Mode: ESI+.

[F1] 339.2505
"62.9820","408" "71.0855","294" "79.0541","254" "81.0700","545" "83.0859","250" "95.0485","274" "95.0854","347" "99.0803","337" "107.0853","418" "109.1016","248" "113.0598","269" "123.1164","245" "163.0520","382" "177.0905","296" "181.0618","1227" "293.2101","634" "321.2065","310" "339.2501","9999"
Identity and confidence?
Losses from the precursor: C2H6O to 293.2101. Best ion formula, uncertain: C18H36NaO4+. (p = 0.66). Eluted at 4.4 min.
Ranked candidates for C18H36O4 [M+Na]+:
9,10-Dihydroxystearic acid, CCCCCCCCC(O)C(O)CCCCCCCC(=O)O, p=0.26
other, p=0.74

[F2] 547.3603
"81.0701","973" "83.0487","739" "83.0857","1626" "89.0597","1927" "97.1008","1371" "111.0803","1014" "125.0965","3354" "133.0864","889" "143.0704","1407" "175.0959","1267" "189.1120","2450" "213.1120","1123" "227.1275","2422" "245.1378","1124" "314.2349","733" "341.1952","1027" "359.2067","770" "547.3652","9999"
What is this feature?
By mass alone: 143.0704 C7H11O3+, 125.0965 C8H13O+, 97.1008 C7H13+, 89.0597 C4H9O2+, 83.0857 C6H11+. Often a marker: 89.0597 (polyethylene glycol unit); isomers are possible. Formula candidates: C30H52NaO7+ (score 0.16, explains 89%). Eluted at 4.4 min.

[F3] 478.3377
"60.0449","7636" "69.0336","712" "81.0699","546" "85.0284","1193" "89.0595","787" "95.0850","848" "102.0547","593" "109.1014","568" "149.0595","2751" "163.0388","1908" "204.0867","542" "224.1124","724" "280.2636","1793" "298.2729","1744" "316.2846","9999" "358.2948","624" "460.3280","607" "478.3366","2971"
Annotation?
Losses from the precursor: C6H10O5 to 316.2846. Tentatively the lipid HexCer 18:0;O2 (C24H47NO8, [M+H]+). (p = 0.59). Eluted at 4.4 min.

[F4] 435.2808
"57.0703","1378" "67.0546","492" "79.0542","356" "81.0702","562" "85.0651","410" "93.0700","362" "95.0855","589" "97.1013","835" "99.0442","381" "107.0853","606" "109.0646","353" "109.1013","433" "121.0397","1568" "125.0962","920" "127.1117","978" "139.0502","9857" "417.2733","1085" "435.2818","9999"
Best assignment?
By mass alone: 139.0502 C6H7N2O2+, 127.1117 C8H15O+, 125.0962 C8H13O+, 97.1013 C7H13+, 57.0703 C4H9+. Eluted at 4.4 min.

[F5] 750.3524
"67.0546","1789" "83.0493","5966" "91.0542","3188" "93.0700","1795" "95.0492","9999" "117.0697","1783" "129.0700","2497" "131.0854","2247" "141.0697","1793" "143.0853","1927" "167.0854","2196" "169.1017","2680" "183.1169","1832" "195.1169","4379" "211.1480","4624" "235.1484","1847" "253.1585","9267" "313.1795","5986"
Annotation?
Ion C34H56NO17+, likely [M+NH4]+ of C34H52O17; structure open. (p = 0.74). Eluted at 4.4 min.

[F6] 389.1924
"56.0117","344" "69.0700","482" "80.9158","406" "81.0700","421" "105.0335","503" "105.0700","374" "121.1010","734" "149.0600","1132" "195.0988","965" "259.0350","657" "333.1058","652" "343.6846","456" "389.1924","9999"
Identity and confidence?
Best ion formula, uncertain: C20H30NaO6+. This scan alone may not settle the call. (p = 0.73). Eluted at 4.4 min.

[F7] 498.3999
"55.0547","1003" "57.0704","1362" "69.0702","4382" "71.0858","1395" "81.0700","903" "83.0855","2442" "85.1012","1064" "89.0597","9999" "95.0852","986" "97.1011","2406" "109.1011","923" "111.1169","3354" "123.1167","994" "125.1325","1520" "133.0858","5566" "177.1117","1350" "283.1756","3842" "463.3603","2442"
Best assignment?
[M+NH4]+ of C25H52O8; a weak lead is CCCCCCCCCCCOCCOCCOCCOCCOCCOCCOCCO or something close to it. (p = 0.52). Eluted at 4.4 min.
Ranked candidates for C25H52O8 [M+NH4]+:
CCCCCCCCCCCC(O)COCCOCCOCCOCCOCCOCCO (in silico), p=0.10
CCCCCCCCCCCOCCOCCOCCOCCOCCOCCOCCO, p=0.04
other, p=0.86

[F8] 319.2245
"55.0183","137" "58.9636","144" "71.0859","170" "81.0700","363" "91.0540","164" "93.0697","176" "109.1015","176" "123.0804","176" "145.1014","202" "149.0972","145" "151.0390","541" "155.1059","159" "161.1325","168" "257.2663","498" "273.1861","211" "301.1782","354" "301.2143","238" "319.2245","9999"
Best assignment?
Losses from the precursor: H2O to 301.2143. Ion formula C18H32NaO3+; adduct and structure open. This ion alone may not settle the call. (p = 0.95). Eluted at 4.4 min.

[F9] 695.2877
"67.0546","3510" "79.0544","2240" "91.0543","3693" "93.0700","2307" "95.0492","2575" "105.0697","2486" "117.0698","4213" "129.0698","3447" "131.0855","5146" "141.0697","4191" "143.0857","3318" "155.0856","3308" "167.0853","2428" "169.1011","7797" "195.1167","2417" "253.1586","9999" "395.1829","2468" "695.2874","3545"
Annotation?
Ion C32H48NaO15+, likely [M+Na]+ of C32H48O15; structure open. This ion alone may not settle the call. (p = 0.76). Eluted at 4.4 min.

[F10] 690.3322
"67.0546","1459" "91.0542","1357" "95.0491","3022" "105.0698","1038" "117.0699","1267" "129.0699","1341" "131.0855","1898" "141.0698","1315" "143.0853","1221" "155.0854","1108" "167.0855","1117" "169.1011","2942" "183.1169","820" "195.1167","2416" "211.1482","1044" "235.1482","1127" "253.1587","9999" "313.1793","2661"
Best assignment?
Ion C32H52NO15+, likely [M+NH4]+ of C32H48O15; structure open. (p = 0.82). Eluted at 4.4 min.

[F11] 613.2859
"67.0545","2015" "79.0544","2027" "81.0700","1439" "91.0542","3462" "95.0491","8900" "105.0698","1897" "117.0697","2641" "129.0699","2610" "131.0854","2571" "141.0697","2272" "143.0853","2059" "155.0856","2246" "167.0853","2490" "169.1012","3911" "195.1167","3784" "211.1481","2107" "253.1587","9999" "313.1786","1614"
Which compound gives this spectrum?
By mass alone: 169.1012 C13H13+, 129.0699 C10H9+, 117.0697 C9H9+, 95.0491 C6H7O+, 91.0542 C7H7+. Often a marker: 91.0542 (benzyl or tropylium); isomers are possible. Formula candidates: C30H45O13+ (score 0.54, explains 96%). If right, neutral C30H44O13, [M+H]+. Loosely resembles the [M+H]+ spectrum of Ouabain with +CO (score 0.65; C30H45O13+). Eluted at 4.4 min.

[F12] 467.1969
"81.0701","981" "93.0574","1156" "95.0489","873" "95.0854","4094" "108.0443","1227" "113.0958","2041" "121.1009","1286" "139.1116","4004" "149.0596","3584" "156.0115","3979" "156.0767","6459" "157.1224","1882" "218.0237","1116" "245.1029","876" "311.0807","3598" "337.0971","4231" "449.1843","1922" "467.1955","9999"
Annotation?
Best ion formula, uncertain: C21H31N4O6S+. (p = 0.59). Eluted at 4.5 min.

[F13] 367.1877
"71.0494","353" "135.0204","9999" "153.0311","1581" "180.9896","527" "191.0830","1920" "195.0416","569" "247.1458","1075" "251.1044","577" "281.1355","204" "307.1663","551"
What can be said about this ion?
Ion C16H32O7P+, likely [M+H]+ of C16H31O7P; structure open. This ion alone may not settle the call. (p = 0.85). Eluted at 4.5 min.

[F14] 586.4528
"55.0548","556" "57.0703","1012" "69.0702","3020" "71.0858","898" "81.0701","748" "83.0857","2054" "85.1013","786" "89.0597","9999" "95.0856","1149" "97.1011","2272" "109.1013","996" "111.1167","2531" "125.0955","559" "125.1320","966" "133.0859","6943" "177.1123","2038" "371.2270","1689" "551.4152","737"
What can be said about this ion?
[M+NH4]+ of C29H60O10; a weak lead is CCCCCCCCCCCOCCOCCOCCOCCOCCOCCOCCOCCOCCO or something close to it. (p = 0.52). Eluted at 4.5 min.
Ranked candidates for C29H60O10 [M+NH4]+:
CCCCCCCCCCCC(O)COCCOCCOCCOCCOCCOCCOCCOCCO (in silico), p=0.11
CCCCCCCCCCCOCCOCCOCCOCCOCCOCCOCCOCCOCCO, p=0.05
other, p=0.84

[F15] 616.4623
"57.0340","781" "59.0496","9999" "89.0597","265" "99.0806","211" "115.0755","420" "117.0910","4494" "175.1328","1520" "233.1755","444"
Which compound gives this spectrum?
Likely PPG (10), CC(O)COC(C)COC(C)COC(C)COC(C)COC(C)COC(C)COC(C)COC(C)COC(C)CO (C30H62O11, [M+NH4]+). Class: Organooxygen compounds. (p = 0.81). Eluted at 4.5 min.
Ranked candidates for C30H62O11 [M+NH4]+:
PPG (10), CC(O)COC(C)COC(C)COC(C)COC(C)COC(C)COC(C)COC(C)COC(C)COC(C)CO, p=0.81
CC(O)COC(C)COC(C)COC(C)COC(C)COCC(C)OCC(C)OCC(C)OCC(C)OCC(C)O, p=0.06
other, p=0.13

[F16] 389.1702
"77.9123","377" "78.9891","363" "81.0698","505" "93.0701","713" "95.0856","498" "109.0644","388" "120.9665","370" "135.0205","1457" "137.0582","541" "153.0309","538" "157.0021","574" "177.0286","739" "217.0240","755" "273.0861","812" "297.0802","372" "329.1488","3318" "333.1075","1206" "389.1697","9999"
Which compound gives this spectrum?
Losses from the precursor: C4H8 to 333.1075, C2H4O2 to 329.1488. Ion C16H31NaO7P+, likely [M+Na]+ of C16H31O7P; structure open. (p = 0.89). Eluted at 4.5 min.

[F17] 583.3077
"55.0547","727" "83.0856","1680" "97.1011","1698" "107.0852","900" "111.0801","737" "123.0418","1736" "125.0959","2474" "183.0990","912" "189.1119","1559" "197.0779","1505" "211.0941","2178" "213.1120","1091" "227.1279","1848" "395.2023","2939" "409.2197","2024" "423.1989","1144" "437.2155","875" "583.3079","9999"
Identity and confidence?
Best ion formula, uncertain: C28H48NaO11+. (p = 0.57). Eluted at 4.5 min.

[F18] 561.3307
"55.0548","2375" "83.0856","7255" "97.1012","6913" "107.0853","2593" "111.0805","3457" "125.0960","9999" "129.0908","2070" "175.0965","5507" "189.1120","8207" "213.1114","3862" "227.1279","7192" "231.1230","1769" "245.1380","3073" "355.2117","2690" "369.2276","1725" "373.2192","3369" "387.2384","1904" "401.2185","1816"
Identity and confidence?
By mass alone: 125.0960 C8H13O+, 111.0805 C7H11O+, 107.0853 C8H11+, 97.1012 C7H13+, 83.0856 C6H11+. Eluted at 4.5 min.

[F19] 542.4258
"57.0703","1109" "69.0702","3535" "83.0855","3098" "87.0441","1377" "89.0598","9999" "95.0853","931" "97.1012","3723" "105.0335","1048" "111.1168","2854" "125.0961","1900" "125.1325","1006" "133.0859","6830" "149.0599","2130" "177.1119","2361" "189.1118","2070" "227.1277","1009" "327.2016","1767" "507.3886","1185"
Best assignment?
Losses from the precursor: H2O + NH3 to 507.3886. Ion C27H60NO9+, likely [M+NH4]+ of C27H56O9; structure open. Class: Organooxygen compounds. (p = 0.95). Eluted at 4.5 min.
Ranked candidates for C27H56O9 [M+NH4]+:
CCCCCCCCCCCC(O)COCCOCCOCCOCCOCCOCCOCCO (in silico), p=0.09
CCCCCCCCCCCCOCOCCOCCOCCOCCOCCOCCOCCO, p=0.05
other, p=0.86

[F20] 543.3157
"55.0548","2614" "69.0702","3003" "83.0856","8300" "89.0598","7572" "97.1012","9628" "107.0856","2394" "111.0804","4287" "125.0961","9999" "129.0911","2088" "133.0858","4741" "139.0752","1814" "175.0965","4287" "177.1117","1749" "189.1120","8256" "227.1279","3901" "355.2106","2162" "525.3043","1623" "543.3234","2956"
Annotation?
Losses from the precursor: H2O to 525.3043. Best ion formula, uncertain: C28H47O10+. This scan alone may not settle the call. (p = 0.86). Eluted at 4.5 min.

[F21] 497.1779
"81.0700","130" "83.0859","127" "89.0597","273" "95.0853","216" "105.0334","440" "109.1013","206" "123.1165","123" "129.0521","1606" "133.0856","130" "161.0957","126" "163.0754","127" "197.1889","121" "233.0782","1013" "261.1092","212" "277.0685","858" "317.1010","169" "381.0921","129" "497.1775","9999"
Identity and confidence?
Ion C25H30NaO9+, likely [M+Na]+ of C25H30O9; structure open. (p = 0.74). Eluted at 4.5 min.

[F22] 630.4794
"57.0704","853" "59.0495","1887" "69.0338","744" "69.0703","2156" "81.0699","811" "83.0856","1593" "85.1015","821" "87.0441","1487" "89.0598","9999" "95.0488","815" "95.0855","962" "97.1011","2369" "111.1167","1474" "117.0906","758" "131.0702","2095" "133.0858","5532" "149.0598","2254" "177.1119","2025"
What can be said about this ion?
[M+NH4]+ of C31H64O11; a weak lead is CCCCCCCCCCCOCCOCCOCCOCCOCCOCCOCCOCCOCCOCCO or something close to it. (p = 0.52). Eluted at 4.5 min.
Ranked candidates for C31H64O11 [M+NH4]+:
CCCCCCCCCCCC(O)COCCOCCOCCOCCOCCOCCOCCOCCOCCO (in silico), p=0.07
CCCCCCCCCCCOCCOCCOCCOCCOCCOCCOCCOCCOCCOCCO, p=0.03
other, p=0.90

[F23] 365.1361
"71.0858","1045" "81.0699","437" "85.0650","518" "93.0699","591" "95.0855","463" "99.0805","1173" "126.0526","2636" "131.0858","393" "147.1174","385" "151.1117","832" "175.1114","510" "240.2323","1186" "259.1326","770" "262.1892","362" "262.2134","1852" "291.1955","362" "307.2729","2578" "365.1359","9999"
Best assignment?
Best ion formula, uncertain: C20H22NaO5+. This scan alone may not settle the call. (p = 0.80). Eluted at 4.5 min.

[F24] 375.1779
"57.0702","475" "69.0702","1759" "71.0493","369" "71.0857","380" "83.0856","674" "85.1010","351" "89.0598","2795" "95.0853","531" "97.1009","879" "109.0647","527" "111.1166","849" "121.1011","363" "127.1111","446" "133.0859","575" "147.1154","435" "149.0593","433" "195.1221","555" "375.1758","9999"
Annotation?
Best ion formula, uncertain: C19H28NaO6+. This scan alone may not settle the call. (p = 0.69). Eluted at 4.5 min.

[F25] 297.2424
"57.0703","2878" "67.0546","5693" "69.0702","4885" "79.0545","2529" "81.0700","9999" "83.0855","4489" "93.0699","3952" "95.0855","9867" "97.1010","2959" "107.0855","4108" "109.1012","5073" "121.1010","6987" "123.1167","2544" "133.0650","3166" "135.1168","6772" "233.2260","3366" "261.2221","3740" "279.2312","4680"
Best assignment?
Losses from the precursor: H2O to 279.2312, 2 H2O to 261.2221, CH2O2 + H2O to 233.2260. Ion formula C18H33O3+; adduct and structure open. (p = 1.00). Eluted at 4.5 min.

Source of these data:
Sample origin: Homo sapiens
Mass spectrometer: Q Exactive
Study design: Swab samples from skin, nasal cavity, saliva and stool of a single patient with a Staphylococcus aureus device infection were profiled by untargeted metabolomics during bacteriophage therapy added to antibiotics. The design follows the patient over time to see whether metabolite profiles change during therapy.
This injection: clinical group: Staphylococcus aureus device infection; material: skin swab; extract: ethanol-water (1:1); treatment: bacteriophage therapy with antibiotics; time: day 7; method: C18 reverse phase, positive ESI, Q Exactive
Study: Bacteriophage
MassIVE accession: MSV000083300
